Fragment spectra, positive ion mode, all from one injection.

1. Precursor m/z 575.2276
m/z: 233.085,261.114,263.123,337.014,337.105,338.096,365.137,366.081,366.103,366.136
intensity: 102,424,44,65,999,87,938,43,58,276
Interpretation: Ion C31H36NaO9+, likely [M+Na]+ of C31H36O9; structure open. This scan alone may not settle the call. Retention time: 6.6 min.
Assigned peaks: m/z 263.123 C13H20NaO4+; m/z 261.114 C15H17O4+

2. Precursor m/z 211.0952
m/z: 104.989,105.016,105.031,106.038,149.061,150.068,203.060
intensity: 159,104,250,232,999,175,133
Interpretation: [M+H]+ of C11H14O4, probably 2-(2-Hydroxyethoxy)ethyl benzoate, O=C(OCCOCCO)c1ccccc1. Class: Benzene and substituted derivatives. This scan alone may not settle the call. Retention time: 7.1 min.
Ranked candidates for C11H14O4 [M+H]+: 0.76 2-(2-Hydroxyethoxy)ethyl benzoate, O=C(OCCOCCO)c1ccccc1; 0.24 none of these
Assigned peaks: m/z 149.061 C9H9O2+ (piece *CCOC(=O)c1ccccc1)

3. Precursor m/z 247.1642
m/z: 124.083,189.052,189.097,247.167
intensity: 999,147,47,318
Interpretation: Best ion formula, uncertain: C12H19N6+. This scan alone may not settle the call. Some main peaks are unassigned, so the spectrum may be mixed. Retention time: 7.3 min.

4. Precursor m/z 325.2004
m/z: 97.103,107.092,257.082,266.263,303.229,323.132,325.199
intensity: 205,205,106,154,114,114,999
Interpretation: Best ion formula, uncertain: C16H30NaO5+. Another ion of the same compound would help confirm this. Retention time: 7.3 min.

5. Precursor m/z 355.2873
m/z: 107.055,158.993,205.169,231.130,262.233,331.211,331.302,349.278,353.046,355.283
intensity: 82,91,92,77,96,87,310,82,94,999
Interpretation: Best ion formula, uncertain: C21H39O4+. This scan alone may not settle the call. Retention time: 6.8 min.

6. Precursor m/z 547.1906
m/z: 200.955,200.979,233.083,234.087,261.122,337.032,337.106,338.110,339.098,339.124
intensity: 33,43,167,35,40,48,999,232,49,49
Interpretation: Formula candidates: C26H31N2O11+ (92% of fragment height). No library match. Retention time: 7.7 min.

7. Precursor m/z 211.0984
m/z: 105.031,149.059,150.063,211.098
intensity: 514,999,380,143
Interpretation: Tentatively 2-(2-Hydroxyethoxy)ethyl benzoate, O=C(OCCOCCO)c1ccccc1 (C11H14O4, [M+H]+). Class: Benzene and substituted derivatives. This scan alone may not settle the call. Retention time: 8.2 min.
Ranked candidates for C11H14O4 [M+H]+: 0.70 2-(2-Hydroxyethoxy)ethyl benzoate, O=C(OCCOCCO)c1ccccc1; 0.30 none of these
Assigned peaks: m/z 211.098 C11H15O4+ precursor; m/z 149.059 C9H9O2+ (loss of C2H6O2)

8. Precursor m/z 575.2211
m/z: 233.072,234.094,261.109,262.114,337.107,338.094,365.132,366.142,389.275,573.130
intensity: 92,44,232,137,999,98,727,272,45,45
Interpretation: Ion C31H36NaO9+, likely [M+Na]+ of C31H36O9; structure open. Retention time: 7.8 min.
Assigned peaks: m/z 261.109 C13H18NaO4+

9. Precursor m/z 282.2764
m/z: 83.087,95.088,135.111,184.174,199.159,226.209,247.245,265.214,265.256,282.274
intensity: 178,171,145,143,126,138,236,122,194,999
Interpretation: No formula scored well. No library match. Retention time: 7.3 min.

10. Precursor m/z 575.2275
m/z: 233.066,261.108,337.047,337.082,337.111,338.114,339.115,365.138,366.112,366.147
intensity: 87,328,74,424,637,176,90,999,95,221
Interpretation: Ion C31H36NaO9+, likely [M+Na]+ of C31H36O9; structure open. This scan alone may not settle the call. Retention time: 8.3 min.
Assigned peaks: m/z 337.111 C20H17O5+; m/z 337.082 C21H14NaO3+; m/z 261.108 C13H18NaO4+; m/z 233.066 C9H13O7+

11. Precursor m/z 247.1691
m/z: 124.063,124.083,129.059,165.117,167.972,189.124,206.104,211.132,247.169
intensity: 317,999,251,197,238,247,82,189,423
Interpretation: Best ion formula, uncertain: C16H23O2+. This scan alone may not settle the call. Some main peaks are unassigned, so the spectrum may be mixed. Retention time: 7.3 min.

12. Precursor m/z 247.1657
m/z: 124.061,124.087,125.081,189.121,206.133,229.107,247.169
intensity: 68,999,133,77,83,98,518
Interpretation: Best ion formula, uncertain: C12H19N6+. This scan alone may not settle the call. Retention time: 8.4 min.
Assigned peaks: m/z 247.169 C12H19N6+ precursor; m/z 125.081 C5H9N4+; m/z 124.087 C6H10N3+

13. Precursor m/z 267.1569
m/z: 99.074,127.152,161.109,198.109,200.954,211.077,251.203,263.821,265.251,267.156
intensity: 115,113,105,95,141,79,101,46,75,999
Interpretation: Best ion formula, uncertain: C15H23O4+. This scan alone may not settle the call. Retention time: 8.5 min.

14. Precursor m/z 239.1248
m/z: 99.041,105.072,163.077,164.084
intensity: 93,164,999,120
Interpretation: Ion C13H19O4+, likely [M+H]+ of C13H18O4; structure open. Class: Benzene and substituted derivatives. This scan alone may not settle the call. Retention time: 7.7 min.
Ranked candidates for C13H18O4 [M+H]+: 0.29 1-(2-hydroxypropoxy)propan-2-yl benzoate, CC(O)COCC(C)OC(=O)c1ccccc1; 0.10 3-(3-hydroxypropoxy)propyl benzoate, O=C(OCCCOCCCO)c1ccccc1; 0.05 2-(2-hydroxypropoxy)propyl benzoate, CC(O)COC(C)COC(=O)c1ccccc1; 0.05 1-(1-hydroxypropan-2-yloxy)propan-2-yl benzoate, CC(CO)OCC(C)OC(=O)c1ccccc1; 0.03 2-(1-hydroxypropan-2-yloxy)propyl benzoate, CC(CO)OC(C)COC(=O)c1ccccc1; 0.48 none of these
Assigned peaks: m/z 163.077 C10H11O2+ (loss of C3H8O2)

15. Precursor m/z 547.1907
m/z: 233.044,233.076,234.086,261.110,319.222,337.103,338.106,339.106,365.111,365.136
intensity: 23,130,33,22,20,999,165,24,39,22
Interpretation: Formula candidates: C26H31N2O11+ (85% of fragment height). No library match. Retention time: 7.1 min.

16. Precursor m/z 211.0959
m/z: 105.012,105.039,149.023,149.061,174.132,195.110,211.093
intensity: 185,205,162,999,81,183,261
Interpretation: Ion C11H15O4+, likely [M+H]+ of C11H14O4; structure open. Retention time: 7.7 min.
Ranked candidates for C11H14O4 [M+H]+: 0.46 2-(2-Hydroxyethoxy)ethyl benzoate, O=C(OCCOCCO)c1ccccc1; 0.03 2-hydroxyethyl 4-ethoxybenzoate, CCOc1ccc(C(=O)OCCO)cc1 (in silico); 0.51 none of these
Assigned peaks: m/z 149.061 C9H9O2+ (loss of C2H6O2); m/z 149.023 C8H5O3+ (loss of C3H10O)

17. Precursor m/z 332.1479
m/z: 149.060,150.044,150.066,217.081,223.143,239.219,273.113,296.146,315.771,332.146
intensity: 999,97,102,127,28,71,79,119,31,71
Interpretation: Ion C18H22NO5+, likely [M+NH4]+ of C18H18O5; structure open. This scan alone may not settle the call. Retention time: 7.8 min.
Ranked candidates for C18H18O5 [M+NH4]+: 0.32 Diethylene glycol dibenzoate, O=C(OCCOCCOC(=O)c1ccccc1)c1ccccc1; 0.68 none of these
Assigned peaks: m/z 332.146 C18H22NO5+ precursor; m/z 273.113 C16H17O4+ (loss of C2H5NO); m/z 149.060 C9H9O2+

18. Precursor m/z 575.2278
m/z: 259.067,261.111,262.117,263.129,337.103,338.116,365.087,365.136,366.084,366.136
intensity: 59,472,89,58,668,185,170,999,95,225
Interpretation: Ion C31H36NaO9+, likely [M+Na]+ of C31H36O9; structure open. Retention time: 7.1 min.
Assigned peaks: m/z 337.103 C18H18NaO5+; m/z 263.129 C15H19O4+

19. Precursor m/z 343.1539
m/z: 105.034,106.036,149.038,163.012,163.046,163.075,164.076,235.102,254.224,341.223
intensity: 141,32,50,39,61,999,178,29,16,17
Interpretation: Tentatively Di(propylene glycol) dibenzoate, CC(COCC(C)OC(=O)c1ccccc1)OC(=O)c1ccccc1 (C20H22O5, [M+H]+). Class: Benzene and substituted derivatives. Retention time: 7.1 min.
Ranked candidates for C20H22O5 [M+H]+: 0.61 Di(propylene glycol) dibenzoate, CC(COCC(C)OC(=O)c1ccccc1)OC(=O)c1ccccc1; 0.11 2-(2-benzoyloxypropoxy)propyl benzoate, CC(COC(=O)c1ccccc1)OCC(C)OC(=O)c1ccccc1; 0.10 3-(3-benzoyloxypropoxy)propyl benzoate, O=C(OCCCOCCCOC(=O)c1ccccc1)c1ccccc1; 0.09 2-(1-benzoyloxypropan-2-yloxy)propyl benzoate, CC(COC(=O)c1ccccc1)OC(C)COC(=O)c1ccccc1; 0.09 none of these
Assigned peaks: m/z 163.075 C10H11O2+; m/z 105.034 C7H5O+

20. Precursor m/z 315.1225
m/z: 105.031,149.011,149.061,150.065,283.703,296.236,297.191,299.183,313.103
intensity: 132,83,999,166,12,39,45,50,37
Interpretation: [M+H]+ of C18H18O5, probably Diethylene glycol dibenzoate, O=C(OCCOCCOC(=O)c1ccccc1)c1ccccc1. This scan alone may not settle the call. Retention time: 7.6 min.
Ranked candidates for C18H18O5 [M+H]+: 0.86 Diethylene glycol dibenzoate, O=C(OCCOCCOC(=O)c1ccccc1)c1ccccc1; 0.14 none of these
Assigned peaks: m/z 149.061 C9H9O2+ (piece *CCOC(=O)c1ccccc1)

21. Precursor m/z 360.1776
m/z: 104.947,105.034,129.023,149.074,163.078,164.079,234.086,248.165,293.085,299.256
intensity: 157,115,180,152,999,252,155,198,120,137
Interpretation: Composition C20H26NO5+; not identified further. This scan alone may not settle the call. Some main peaks are unassigned, so the spectrum may be mixed. Retention time: 6.9 min.

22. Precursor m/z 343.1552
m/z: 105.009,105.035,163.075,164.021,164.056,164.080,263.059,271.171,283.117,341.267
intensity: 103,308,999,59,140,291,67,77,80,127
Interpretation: Tentatively Di(propylene glycol) dibenzoate, CC(COCC(C)OC(=O)c1ccccc1)OC(=O)c1ccccc1 (C20H22O5, [M+H]+). This scan alone may not settle the call. Retention time: 8.1 min.
Ranked candidates for C20H22O5 [M+H]+: 0.52 Di(propylene glycol) dibenzoate, CC(COCC(C)OC(=O)c1ccccc1)OC(=O)c1ccccc1; 0.09 3-(3-benzoyloxypropoxy)propyl benzoate, O=C(OCCCOCCCOC(=O)c1ccccc1)c1ccccc1; 0.09 2-(2-benzoyloxypropoxy)propyl benzoate, CC(COC(=O)c1ccccc1)OCC(C)OC(=O)c1ccccc1; 0.03 3-(2-benzoyloxypropoxy)propyl benzoate, CC(COCCCOC(=O)c1ccccc1)OC(=O)c1ccccc1; 0.27 none of these
Assigned peaks: m/z 271.171 C18H23O2+ (loss of C2O3); m/z 163.075 C10H11O2+

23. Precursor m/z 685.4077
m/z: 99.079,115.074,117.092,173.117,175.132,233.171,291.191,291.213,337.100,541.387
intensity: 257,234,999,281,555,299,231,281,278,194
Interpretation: No formula scored well. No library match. Retention time: 8.6 min.

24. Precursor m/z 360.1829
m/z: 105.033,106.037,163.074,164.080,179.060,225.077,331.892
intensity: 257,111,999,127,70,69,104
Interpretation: Tentatively Di(propylene glycol) dibenzoate, CC(COCC(C)OC(=O)c1ccccc1)OC(=O)c1ccccc1 (C20H22O5, [M+NH4]+). Class: Benzene and substituted derivatives. Retention time: 7.3 min.
Ranked candidates for C20H22O5 [M+NH4]+: 0.62 Di(propylene glycol) dibenzoate, CC(COCC(C)OC(=O)c1ccccc1)OC(=O)c1ccccc1; 0.14 2-(2-benzoyloxypropoxy)propyl benzoate, CC(COC(=O)c1ccccc1)OCC(C)OC(=O)c1ccccc1; 0.06 2-(1-benzoyloxypropan-2-yloxy)propyl benzoate, CC(COC(=O)c1ccccc1)OC(C)COC(=O)c1ccccc1; 0.04 3-(3-benzoyloxypropoxy)propyl benzoate, O=C(OCCCOCCCOC(=O)c1ccccc1)c1ccccc1; 0.14 none of these
Assigned peaks: m/z 225.077 C11H13O5+; m/z 163.074 C10H11O2+; m/z 105.033 C7H5O+

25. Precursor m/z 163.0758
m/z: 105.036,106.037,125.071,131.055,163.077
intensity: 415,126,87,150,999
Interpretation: Composition C10H11O2+; not identified further. This scan alone may not settle the call. Retention time: 7.1 min.

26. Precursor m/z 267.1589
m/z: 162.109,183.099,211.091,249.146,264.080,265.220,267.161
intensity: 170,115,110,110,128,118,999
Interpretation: Best ion formula, uncertain: C15H23O4+. Retention time: 7.4 min.

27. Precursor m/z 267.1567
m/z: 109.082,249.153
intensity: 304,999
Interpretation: Best ion formula, uncertain: C15H23O4+. This scan alone may not settle the call. Retention time: 6.8 min.

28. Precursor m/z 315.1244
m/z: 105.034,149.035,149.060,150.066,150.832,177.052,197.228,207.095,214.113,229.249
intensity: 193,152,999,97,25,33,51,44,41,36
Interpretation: [M+H]+ of C18H18O5, probably Diethylene glycol dibenzoate, O=C(OCCOCCOC(=O)c1ccccc1)c1ccccc1. Retention time: 8.1 min.
Ranked candidates for C18H18O5 [M+H]+: 0.87 Diethylene glycol dibenzoate, O=C(OCCOCCOC(=O)c1ccccc1)c1ccccc1; 0.13 none of these
Assigned peaks: m/z 149.060 C9H9O2+ (piece *CCOC(=O)c1ccccc1); m/z 105.034 C7H5O+ benzoyl

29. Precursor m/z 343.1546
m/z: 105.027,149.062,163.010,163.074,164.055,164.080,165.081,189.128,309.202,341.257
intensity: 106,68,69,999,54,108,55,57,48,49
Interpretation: Tentatively Di(propylene glycol) dibenzoate, CC(COCC(C)OC(=O)c1ccccc1)OC(=O)c1ccccc1 (C20H22O5, [M+H]+). This scan alone may not settle the call. Retention time: 7.6 min.
Ranked candidates for C20H22O5 [M+H]+: 0.56 Di(propylene glycol) dibenzoate, CC(COCC(C)OC(=O)c1ccccc1)OC(=O)c1ccccc1; 0.03 2-(2-benzoyloxypropoxy)propyl benzoate, CC(COC(=O)c1ccccc1)OCC(C)OC(=O)c1ccccc1; 0.41 none of these
Assigned peaks: m/z 189.128 C13H17O+; m/z 163.074 C10H11O2+

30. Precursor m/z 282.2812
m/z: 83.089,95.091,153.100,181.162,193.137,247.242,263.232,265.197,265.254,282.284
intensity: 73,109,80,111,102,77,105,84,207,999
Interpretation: Losses from the precursor: NH3 to 265.254. No formula scored well. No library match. Retention time: 7.2 min.

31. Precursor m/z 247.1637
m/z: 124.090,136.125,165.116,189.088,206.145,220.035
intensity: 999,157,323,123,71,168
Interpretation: Best ion formula, uncertain: C12H19N6+. This scan alone may not settle the call. Some main peaks are unassigned, so the spectrum may be mixed. Retention time: 7.9 min.

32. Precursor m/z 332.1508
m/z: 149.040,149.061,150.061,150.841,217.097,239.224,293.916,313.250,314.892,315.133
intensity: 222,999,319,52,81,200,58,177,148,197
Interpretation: Best ion formula, uncertain: C18H22NO5+. Retention time: 7.2 min.
Ranked candidates for C18H18O5 [M+NH4]+: 0.29 Diethylene glycol dibenzoate, O=C(OCCOCCOC(=O)c1ccccc1)c1ccccc1; 0.71 none of these
Assigned peaks: m/z 149.061 C9H9O2+

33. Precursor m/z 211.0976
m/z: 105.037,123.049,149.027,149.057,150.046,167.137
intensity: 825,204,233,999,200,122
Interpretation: Composition C11H15O4+; not identified further. This scan alone may not settle the call. Some main peaks are unassigned, so the spectrum may be mixed. Retention time: 7.1 min.

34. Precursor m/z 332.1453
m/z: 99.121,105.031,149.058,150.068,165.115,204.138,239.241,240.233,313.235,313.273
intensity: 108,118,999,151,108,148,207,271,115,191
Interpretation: Composition C18H22NO5+; not identified further. This scan alone may not settle the call. Some main peaks are unassigned, so the spectrum may be mixed. Retention time: 7.2 min.

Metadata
Mass spectrometer: maXis
Run type: blank
Method: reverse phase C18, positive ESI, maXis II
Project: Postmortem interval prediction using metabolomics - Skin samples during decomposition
